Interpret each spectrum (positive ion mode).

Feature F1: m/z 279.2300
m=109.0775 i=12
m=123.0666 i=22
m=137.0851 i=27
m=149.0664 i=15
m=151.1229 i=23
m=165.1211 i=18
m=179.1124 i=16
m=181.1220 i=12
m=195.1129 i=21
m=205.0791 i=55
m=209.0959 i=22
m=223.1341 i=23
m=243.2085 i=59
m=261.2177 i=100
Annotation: C18H31O2+; most likely C18H30O2 as [M+H]+. No structure assigned. Some main peaks are unassigned, so the spectrum may be mixed. Retention 9.1 min.

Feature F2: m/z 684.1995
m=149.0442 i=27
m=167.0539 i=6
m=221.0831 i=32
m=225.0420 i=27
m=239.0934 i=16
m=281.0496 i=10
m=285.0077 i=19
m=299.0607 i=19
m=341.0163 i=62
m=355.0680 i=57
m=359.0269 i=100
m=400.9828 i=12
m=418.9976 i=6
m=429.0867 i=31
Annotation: Likely siloxane background ion. Retention 9.5 min.

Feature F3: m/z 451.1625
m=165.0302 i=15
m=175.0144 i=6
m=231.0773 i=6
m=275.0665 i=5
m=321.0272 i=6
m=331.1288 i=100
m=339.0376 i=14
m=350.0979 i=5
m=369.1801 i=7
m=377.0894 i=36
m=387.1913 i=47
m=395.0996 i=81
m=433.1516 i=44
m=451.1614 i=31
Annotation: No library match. Ranked ion formulas (unconfirmed): C25H29ClNaO4+ (score 0.10, explains 95%); C21H28N2O7P+ (score 0.10, explains 95%). Mass differences fit H2O to 433.1516, C4H8 to 395.0996. Retention 9.6 min.

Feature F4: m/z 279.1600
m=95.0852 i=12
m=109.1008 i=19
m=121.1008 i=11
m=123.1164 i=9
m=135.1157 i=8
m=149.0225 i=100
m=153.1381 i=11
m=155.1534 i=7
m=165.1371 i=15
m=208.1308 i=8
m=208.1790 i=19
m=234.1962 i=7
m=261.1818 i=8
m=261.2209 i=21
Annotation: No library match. No confident formula. By mass alone: 165.1371 C10H17N2+, 153.1381 C9H17N2+, 135.1157 C10H15+, 123.1164 C9H15+, 121.1008 C9H13+, 109.1008 C8H13+, 95.0852 C7H11+. Retention 10.1 min.

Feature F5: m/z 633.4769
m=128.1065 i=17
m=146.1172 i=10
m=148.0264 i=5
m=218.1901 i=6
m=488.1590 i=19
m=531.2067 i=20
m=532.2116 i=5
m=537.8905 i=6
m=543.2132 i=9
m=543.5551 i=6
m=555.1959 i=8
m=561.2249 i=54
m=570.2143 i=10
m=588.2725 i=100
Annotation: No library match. No confident formula. By mass alone: 146.1172 C7H16NO2+, 128.1065 C7H14NO+. Retention 10.4 min.

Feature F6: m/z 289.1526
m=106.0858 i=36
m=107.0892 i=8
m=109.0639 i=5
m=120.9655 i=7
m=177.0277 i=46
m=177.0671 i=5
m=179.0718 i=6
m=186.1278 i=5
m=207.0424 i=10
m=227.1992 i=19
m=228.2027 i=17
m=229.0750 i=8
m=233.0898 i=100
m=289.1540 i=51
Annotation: C12H27NaO4P+; most likely C12H27O4P as [M+Na]+. No structure assigned. Likely class: Organic phosphoric acids and derivatives. Retention 10.9 min.
Peak assignments: 109.0639: C7H9O+; 177.0277: C4H11NaO4P+; 177.0671: C7H14O3P+; 233.0898: C8H19NaO4P+ (C4H8 lost); 289.1540: C12H27NaO4P+ (precursor)
Chance of each structure for C12H27O4P [M+Na]+: Triisobutyl phosphate, CC(C)COP(=O)(OCC(C)C)OCC(C)C 26%; Tributyl phosphate, CCCCOP(=O)(OCCCC)OCCCC 25%; other 49%

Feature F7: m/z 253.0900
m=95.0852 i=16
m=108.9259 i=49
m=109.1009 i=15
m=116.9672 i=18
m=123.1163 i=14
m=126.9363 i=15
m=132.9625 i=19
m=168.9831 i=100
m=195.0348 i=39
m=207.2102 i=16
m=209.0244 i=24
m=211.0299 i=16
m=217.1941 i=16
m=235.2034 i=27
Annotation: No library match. No confident formula. By mass alone: 123.1163 C9H15+, 109.1009 C8H13+, 95.0852 C7H11+. Retention 11.1 min.

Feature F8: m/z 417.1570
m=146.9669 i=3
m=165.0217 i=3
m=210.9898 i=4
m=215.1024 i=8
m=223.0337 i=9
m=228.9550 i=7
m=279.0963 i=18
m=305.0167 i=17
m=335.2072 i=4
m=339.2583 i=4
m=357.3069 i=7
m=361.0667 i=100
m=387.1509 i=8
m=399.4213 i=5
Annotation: Best ion formula, uncertain: C19H31O6P2+. This scan alone may not settle the call. Some main peaks are unassigned, so the spectrum may be mixed. Retention 12.5 min.

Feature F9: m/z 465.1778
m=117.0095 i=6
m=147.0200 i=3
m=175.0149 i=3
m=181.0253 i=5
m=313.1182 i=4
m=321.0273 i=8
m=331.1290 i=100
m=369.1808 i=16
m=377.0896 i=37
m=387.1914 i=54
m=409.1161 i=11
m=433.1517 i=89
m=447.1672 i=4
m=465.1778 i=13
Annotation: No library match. No confident formula. Mass differences fit CH4O to 433.1517, C4H8 to 409.1161. Retention 12.6 min.

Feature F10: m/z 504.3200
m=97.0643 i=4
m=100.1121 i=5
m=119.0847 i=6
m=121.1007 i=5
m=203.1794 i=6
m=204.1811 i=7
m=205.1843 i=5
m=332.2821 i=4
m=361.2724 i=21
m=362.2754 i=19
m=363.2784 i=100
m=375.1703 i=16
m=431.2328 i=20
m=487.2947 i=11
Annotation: Best ion formula, uncertain: C29H47NO4P+. Retention 13.1 min.
Peak assignments: 119.0847: C9H11+; 121.1007: C9H13+; 203.1794: C15H23+; 375.1703: C21H28O4P+; 431.2328: C25H36O4P+ (C4H11N lost); 487.2947: C29H44O4P+ (NH3 lost)
Chance of each structure for C29H43O4P [M+NH4]+: CC(C)(C)c1cc2c(c(C(C)(C)C)c1)OP(=O)(O)Oc1c(cc(C(C)(C)C)cc1C(C)(C)C)C2 29%; COP1(=O)Oc2c(cc(C(C)(C)C)cc2C(C)(C)C)-c2cc(C(C)(C)C)cc(C(C)(C)C)c2O1 4%; other 67%

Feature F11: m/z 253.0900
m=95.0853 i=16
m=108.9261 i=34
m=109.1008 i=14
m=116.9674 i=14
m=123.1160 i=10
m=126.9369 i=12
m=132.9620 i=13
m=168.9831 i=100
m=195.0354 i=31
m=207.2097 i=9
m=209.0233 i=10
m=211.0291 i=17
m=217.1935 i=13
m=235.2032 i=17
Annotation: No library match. No confident formula. By mass alone: 123.1160 C9H15+, 109.1008 C8H13+, 95.0853 C7H11+. Retention 13.3 min.

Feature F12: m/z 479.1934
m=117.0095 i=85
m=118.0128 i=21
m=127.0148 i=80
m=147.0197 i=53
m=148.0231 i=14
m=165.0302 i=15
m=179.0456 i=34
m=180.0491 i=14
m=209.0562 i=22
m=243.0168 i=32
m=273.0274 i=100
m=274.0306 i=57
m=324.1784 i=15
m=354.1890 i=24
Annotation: C21H37O8P2+; most likely C21H36O8P2 as [M+H]+. No structure assigned. This scan alone may not settle the call. Retention 13.6 min.
Peak assignments: 127.0148: C2H8O4P+; 147.0197: C5H8O3P+; 165.0302: C5H10O4P+; 179.0456: C6H12O4P+; 209.0562: C7H14O5P+; 243.0168: C6H13O6P2+; 273.0274: C7H15O7P2+
Chance of each structure for C21H36O8P2 [M+H]+: COP(=O)(OC)OCC1(CO)COP(Oc2ccc(C(C)(C)C)cc2C(C)(C)C)OC1 (in silico) 10%; other 90%

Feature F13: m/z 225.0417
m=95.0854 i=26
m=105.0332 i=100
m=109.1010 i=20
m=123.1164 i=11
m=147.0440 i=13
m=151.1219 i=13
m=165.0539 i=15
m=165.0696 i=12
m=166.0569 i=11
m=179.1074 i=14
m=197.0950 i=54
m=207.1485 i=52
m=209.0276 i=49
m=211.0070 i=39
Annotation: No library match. No confident formula. Retention 13.6 min.

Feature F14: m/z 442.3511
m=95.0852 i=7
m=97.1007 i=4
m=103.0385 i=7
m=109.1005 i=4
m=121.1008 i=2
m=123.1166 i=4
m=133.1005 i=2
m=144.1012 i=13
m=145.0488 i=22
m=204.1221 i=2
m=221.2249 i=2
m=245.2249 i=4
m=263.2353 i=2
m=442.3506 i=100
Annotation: Best ion formula, uncertain: C25H48NO5+. Retention 13.8 min.
Peak assignments: 95.0852: C7H11+; 97.1007: C7H13+; 103.0385: C4H7O3+; 109.1005: C8H13+; 121.1008: C9H13+; 123.1166: C9H15+; 133.1005: C10H13+; 144.1012: C7H14NO2+; 145.0488: C6H9O4+; 204.1221: C9H18NO4+; 221.2249: C16H29+; 263.2353: C18H31O+; 442.3506: C25H48NO5+ (precursor)

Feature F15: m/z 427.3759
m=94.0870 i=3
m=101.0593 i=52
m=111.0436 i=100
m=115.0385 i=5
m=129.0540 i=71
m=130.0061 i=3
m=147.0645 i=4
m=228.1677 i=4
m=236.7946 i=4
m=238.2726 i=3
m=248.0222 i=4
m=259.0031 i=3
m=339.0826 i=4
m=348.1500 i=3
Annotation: C26H51O4+; most likely C26H50O4 as [M+H]+. No structure assigned. Retention 14.3 min.
Peak assignments: 101.0593: C5H9O2+; 111.0436: C6H7O2+; 115.0385: C5H7O3+; 129.0540: C6H9O3+
Chance of each structure for C26H50O4 [M+H]+: bis(8-methylnonyl) hexanedioate, CC(C)CCCCCCCOC(=O)CCCCC(=O)OCCCCCCCC(C)C 21%; didecyl hexanedioate, CCCCCCCCCCOC(=O)CCCCC(=O)OCCCCCCCCCC 8%; bis(5-methyl-2-propan-2-ylhexyl) hexanedioate, CC(C)CCC(COC(=O)CCCCC(=O)OCC(CCC(C)C)C(C)C)C(C)C 3%; other 68%

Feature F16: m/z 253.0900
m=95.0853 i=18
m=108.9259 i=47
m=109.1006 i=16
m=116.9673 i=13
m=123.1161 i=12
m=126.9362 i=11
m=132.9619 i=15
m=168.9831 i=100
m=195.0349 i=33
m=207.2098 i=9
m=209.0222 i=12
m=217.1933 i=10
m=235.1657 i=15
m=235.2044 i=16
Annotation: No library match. No confident formula. By mass alone: 123.1161 C9H15+, 109.1006 C8H13+, 95.0853 C7H11+. Retention 14.5 min.

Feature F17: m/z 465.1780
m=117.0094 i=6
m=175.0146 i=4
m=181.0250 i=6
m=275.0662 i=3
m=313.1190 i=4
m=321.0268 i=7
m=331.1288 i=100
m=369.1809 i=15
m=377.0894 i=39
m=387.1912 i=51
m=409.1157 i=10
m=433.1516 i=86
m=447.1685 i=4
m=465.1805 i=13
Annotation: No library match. Ranked ion formulas (unconfirmed): C20H35O8P2+ (score 0.53, explains 100%). The first would be C20H34O8P2 as [M+H]+. Under C20H35O8P2+: fragments: 447.1685 C20H33O7P2+, 433.1516 C19H31O7P2+, 409.1157 C16H27O8P2+, 377.0894 C15H23O7P2+, 369.1809 C19H30O5P+, 321.0268 C11H15O7P2+, 181.0250 C5H10O5P+. Mass differences fit CH4O to 433.1516, C4H8 to 409.1157. Retention 14.8 min.

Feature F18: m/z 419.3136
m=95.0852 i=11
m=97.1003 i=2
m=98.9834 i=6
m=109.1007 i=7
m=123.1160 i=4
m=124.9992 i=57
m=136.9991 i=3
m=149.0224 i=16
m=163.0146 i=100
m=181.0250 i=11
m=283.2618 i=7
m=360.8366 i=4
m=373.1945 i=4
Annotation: Best ion formula, uncertain: C26H43O4+. This scan alone may not settle the call. Some main peaks are unassigned, so the spectrum may be mixed. Retention 16.3 min.

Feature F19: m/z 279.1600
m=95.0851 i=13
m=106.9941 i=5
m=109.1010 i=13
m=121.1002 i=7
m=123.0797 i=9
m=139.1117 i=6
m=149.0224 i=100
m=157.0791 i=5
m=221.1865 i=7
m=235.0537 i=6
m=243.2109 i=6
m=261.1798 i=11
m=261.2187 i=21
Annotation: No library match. Ranked ion formulas (unconfirmed): C13H27O4S+ (score 0.39, explains 61%). By mass alone: 139.1117 C9H15O+, 121.1002 C9H13+, 109.1010 C8H13+, 95.0851 C7H11+. Retention 16.4 min.

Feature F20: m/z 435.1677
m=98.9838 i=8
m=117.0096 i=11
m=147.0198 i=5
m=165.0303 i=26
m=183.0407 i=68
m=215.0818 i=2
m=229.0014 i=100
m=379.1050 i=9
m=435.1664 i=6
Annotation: C19H33O7P2+; most likely C19H32O7P2 as [M+H]+. No structure assigned. Retention 16.4 min.
Peak assignments: 98.9838: H4O4P+; 147.0198: C5H8O3P+; 165.0303: C5H10O4P+; 229.0014: C5H11O6P2+; 379.1050: C15H25O7P2+ (C4H8 lost); 435.1664: C19H33O7P2+ (precursor)
Chance of each structure for C19H32O7P2 [M+H]+: CC(C)(C)c1ccc(OP2OCC(CO)(COP(O)O)CO2)c(C(C)(C)C)c1 (in silico) 18%; other 82%

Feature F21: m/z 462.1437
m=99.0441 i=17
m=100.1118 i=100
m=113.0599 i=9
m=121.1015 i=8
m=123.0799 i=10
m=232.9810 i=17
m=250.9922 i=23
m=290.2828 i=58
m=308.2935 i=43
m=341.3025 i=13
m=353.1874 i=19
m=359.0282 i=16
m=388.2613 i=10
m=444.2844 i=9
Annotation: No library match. No confident formula. By mass alone: 123.0799 C8H11O+, 113.0599 C6H9O2+, 100.1118 C6H14N+, 99.0441 C5H7O2+. Retention 16.7 min.

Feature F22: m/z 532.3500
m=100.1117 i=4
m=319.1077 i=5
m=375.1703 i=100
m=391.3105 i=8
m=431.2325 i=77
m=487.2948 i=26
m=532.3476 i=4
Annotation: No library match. Ranked ion formulas (unconfirmed): C33H46N3O3+ (score 0.41, explains 93%). Mass differences fit C2H7N to 487.2948. Retention 16.8 min.

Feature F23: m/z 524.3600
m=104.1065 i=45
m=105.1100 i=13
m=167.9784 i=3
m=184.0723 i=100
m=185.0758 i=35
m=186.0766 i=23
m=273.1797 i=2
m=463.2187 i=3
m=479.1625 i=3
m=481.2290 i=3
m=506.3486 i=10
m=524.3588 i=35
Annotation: Ion formula C26H53NO7P+; adduct and structure open. What was isolated is the M+2 isotope of that ion. Retention 16.8 min.

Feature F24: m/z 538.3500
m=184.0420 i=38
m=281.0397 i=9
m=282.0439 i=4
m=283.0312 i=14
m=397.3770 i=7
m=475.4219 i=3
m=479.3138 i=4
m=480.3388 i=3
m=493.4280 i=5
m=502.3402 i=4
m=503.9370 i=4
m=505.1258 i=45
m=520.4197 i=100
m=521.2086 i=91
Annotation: Ion formula C26H53NO8P+; adduct and structure open. This scan alone may not settle the call. Some main peaks are unassigned, so the spectrum may be mixed. Retention 17.0 min.

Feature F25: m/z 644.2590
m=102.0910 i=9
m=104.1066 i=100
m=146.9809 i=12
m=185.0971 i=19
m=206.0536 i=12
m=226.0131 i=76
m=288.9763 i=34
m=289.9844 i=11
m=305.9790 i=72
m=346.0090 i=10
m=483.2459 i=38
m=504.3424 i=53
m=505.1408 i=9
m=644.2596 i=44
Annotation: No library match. No confident formula. By mass alone: 104.1066 C5H14NO+, 102.0910 C5H12NO+. Often a marker: 104.1066 (choline); isomers are possible. Retention 17.0 min.

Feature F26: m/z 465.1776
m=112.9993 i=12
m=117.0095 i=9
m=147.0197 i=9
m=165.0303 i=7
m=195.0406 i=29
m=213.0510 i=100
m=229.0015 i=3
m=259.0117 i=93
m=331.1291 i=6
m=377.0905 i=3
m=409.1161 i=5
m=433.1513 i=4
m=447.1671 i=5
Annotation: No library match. Ranked ion formulas (unconfirmed): C20H35O8P2+ (score 0.65, explains 100%). The first would be C20H34O8P2 as [M+H]+. Under C20H35O8P2+: peaks explained: 447.1671 C20H33O7P2+, 409.1161 C16H27O8P2+, 259.0117 C6H13O7P2+, 195.0406 C6H12O5P+, 165.0303 C5H10O4P+, 147.0197 C5H8O3P+, 112.9993 CH6O4P+. Retention 17.2 min.

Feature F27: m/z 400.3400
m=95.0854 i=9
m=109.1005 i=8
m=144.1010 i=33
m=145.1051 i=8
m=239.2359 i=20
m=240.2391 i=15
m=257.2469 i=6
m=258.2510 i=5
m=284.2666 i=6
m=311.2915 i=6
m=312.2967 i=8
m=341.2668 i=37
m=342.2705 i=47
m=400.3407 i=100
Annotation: Ion formula C23H46NO4+; adduct and structure open. Retention 17.3 min.
Peak assignments: 95.0854: C7H11+; 109.1005: C8H13+; 144.1010: C7H14NO2+; 239.2359: C16H31O+; 257.2469: C16H33O2+; 341.2668: C20H37O4+ (C3H9N lost); 400.3407: C23H46NO4+ (precursor)

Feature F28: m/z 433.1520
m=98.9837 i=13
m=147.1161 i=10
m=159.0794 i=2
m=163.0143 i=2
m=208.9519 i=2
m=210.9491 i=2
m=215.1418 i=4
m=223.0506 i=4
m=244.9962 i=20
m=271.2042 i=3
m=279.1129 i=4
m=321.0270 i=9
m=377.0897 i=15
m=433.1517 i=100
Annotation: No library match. No confident formula. Mass differences fit C4H8 to 377.0897. By mass alone: 147.1161 C11H15+. Retention 17.3 min.

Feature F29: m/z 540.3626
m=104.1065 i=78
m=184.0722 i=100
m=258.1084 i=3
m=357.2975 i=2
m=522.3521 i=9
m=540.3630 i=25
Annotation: C26H55NO8P+; most likely C26H54NO8P as [M+H]+. No structure assigned. Retention 17.4 min.
Peak assignments: 104.1065: C5H14NO+; 184.0722: C5H15NO4P+; 522.3521: C26H53NO7P+ (H2O lost); 540.3630: C26H55NO8P+ (precursor)

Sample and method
Organism: Mus musculus
Acquired on: LTQ Orbitrap Velos
Study design: Mouse lungs were collected after infection with wild-type H7N9 influenza virus, mutant H7N9 viruses or mock inoculum. Lipidomics was measured at 1, 2, 4 and 7 days post infection to follow the host lipid response over time.
Sample metadata: material: lung; method: lipidomics LC-MS/MS positive mode, LTQ Orbitrap Velos; time: 1 days
Dataset: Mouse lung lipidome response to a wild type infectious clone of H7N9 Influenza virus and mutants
Keywords: omics, lipidomics, H7N9
